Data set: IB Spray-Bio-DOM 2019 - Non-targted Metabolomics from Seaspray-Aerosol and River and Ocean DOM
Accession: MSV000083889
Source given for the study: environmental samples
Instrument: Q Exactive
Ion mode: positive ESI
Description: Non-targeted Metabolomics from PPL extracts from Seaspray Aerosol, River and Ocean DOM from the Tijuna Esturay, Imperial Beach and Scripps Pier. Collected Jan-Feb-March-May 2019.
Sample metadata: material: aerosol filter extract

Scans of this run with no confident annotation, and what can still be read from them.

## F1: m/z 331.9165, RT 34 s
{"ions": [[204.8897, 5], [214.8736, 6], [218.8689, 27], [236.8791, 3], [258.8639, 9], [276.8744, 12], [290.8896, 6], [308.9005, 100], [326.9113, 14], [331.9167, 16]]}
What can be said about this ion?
Reads as inorganic or metal-containing ion.

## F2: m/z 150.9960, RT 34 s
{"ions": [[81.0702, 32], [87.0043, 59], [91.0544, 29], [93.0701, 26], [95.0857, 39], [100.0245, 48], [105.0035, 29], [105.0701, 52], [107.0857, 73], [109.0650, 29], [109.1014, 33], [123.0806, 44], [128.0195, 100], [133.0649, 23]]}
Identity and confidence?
No confident match or formula.

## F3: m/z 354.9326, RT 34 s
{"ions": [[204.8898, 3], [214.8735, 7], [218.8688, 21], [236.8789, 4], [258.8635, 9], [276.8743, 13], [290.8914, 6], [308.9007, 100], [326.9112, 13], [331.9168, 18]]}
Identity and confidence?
Reads as inorganic or metal-containing ion.

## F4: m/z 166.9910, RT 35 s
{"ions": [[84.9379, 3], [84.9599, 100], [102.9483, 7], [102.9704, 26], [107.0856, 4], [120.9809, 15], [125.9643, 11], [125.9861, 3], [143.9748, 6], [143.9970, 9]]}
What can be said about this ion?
Reads as inorganic or metal-containing ion.

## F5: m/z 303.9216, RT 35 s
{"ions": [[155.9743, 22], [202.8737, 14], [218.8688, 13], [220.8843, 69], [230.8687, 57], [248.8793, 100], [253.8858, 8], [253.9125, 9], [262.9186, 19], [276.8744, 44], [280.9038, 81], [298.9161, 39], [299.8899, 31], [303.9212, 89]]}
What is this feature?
Reads as inorganic or metal-containing ion.

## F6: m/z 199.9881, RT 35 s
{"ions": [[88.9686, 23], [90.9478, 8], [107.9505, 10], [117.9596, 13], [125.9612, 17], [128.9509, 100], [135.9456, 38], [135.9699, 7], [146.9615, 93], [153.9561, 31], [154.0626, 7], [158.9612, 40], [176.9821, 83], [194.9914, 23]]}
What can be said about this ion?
Reads as inorganic or metal-containing ion.

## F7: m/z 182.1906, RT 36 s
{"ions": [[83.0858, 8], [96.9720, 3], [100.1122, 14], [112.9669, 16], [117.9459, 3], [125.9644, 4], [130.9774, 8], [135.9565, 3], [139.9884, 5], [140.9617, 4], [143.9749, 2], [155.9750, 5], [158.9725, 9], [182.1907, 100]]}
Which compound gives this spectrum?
The ion is C12H24N+.

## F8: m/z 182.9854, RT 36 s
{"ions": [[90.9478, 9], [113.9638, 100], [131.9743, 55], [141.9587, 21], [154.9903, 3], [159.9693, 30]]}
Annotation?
Reads as inorganic or metal-containing ion.
